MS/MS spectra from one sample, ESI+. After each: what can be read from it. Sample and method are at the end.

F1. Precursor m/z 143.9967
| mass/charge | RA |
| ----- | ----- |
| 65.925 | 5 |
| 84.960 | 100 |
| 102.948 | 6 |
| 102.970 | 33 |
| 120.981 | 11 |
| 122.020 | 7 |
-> Likely inorganic or metal-containing ion. Eluted at 0.1 min.

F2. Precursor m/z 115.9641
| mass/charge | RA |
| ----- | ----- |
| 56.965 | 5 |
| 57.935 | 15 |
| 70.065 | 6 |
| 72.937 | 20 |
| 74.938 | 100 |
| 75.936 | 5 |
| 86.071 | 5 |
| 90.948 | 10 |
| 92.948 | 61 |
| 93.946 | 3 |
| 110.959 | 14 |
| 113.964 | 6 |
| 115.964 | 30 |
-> Likely inorganic or metal-containing ion. Eluted at 0.2 min.

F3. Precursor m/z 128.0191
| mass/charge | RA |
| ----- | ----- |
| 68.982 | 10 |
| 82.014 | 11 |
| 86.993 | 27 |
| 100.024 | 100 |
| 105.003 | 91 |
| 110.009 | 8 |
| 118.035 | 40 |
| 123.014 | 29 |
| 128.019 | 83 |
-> Likely magnesium adduct ion: MgC3H6NO3+. Eluted at 0.2 min.

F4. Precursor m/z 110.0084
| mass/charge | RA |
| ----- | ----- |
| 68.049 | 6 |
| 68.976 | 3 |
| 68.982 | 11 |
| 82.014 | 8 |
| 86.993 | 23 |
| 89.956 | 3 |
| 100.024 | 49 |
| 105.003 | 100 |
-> Likely magnesium adduct ion: MgC3H4NO2+. Eluted at 0.3 min.

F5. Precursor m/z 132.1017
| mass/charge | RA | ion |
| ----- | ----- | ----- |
| 58.066 | 12 | C3H8N+ dimethyliminium |
| 59.073 | 11 |  |
| 60.081 | 1 | C3H10N+ protonated trimethylamine |
| 73.029 | 1 | C3H5O2+ (loss of C3H9N) |
| 89.042 | 1 |  |
| 90.055 | 1 | C3H8NO2+ (loss of C3H6) |
| 100.050 | 1 |  |
| 132.102 | 100 | C6H14NO2+ precursor |
-> [M+H]+ of C6H13NO2; probably Beta-alanine betaine, C[N+](C)(C)CCC(=O)[O-] or a near isomer. Class: Organonitrogen compounds. Eluted at 0.3 min.
Candidates for C6H13NO2 [M+H]+, with the chance of each: 0.75 Beta-alanine betaine, C[N+](C)(C)CCC(=O)[O-]; 0.25 something else

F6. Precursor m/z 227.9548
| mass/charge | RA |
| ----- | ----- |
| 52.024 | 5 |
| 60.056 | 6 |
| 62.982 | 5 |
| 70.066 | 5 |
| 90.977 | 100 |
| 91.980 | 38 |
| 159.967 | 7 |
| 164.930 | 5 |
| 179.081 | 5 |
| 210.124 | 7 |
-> Likely inorganic or metal-containing ion. Eluted at 0.3 min.

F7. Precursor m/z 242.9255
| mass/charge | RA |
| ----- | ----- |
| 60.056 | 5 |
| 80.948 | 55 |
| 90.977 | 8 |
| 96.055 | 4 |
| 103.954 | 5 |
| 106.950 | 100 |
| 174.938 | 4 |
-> Likely inorganic or metal-containing ion. Eluted at 0.3 min.

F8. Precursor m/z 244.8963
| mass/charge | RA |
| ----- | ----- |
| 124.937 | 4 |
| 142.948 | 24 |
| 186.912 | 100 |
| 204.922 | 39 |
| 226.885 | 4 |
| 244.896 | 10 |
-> Likely inorganic or metal-containing ion. Eluted at 0.3 min.

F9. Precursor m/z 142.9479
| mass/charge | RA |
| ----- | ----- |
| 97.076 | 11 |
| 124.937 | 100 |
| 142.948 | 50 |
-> Losses from the precursor: H2O to 124.937. No confident formula. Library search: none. Eluted at 0.3 min.

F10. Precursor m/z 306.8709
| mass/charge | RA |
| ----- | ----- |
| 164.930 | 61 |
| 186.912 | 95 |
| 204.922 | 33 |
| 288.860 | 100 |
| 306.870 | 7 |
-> Likely inorganic or metal-containing ion. Eluted at 0.3 min.

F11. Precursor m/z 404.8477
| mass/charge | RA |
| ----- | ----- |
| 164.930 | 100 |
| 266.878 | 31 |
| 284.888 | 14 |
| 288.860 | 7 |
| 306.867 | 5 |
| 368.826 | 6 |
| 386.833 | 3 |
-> Likely inorganic or metal-containing ion. Eluted at 0.3 min.

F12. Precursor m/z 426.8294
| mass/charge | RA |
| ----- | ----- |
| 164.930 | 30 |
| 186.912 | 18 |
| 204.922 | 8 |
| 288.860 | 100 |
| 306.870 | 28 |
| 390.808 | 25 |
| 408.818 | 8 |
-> Likely inorganic or metal-containing ion. Eluted at 0.3 min.

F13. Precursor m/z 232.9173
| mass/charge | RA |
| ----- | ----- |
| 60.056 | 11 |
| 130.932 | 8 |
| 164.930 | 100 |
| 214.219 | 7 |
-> Likely inorganic or metal-containing ion. Eluted at 0.4 min.

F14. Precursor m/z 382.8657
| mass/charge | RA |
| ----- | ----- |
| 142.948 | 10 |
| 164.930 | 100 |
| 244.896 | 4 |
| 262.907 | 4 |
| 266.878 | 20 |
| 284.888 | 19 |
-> Likely inorganic or metal-containing ion. Eluted at 0.4 min.

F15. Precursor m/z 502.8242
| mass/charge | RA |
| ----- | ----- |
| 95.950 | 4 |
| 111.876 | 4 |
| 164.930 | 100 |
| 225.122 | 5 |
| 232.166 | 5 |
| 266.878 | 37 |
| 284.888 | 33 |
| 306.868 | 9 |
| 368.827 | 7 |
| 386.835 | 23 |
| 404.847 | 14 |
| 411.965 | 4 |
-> Likely inorganic or metal-containing ion. Eluted at 0.4 min.

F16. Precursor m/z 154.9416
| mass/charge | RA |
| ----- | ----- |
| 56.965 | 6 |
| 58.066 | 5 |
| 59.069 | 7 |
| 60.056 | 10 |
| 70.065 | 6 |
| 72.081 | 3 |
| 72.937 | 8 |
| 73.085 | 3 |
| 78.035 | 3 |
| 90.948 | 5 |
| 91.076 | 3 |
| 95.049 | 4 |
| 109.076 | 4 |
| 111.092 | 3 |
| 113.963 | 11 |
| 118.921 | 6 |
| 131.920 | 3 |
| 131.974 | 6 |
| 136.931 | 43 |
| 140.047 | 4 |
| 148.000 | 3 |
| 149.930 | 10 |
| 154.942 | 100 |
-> Likely inorganic or metal-containing ion. Eluted at 0.4 min.

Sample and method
Source given for the study: environmental samples
Instrument: Q Exactive
Sample: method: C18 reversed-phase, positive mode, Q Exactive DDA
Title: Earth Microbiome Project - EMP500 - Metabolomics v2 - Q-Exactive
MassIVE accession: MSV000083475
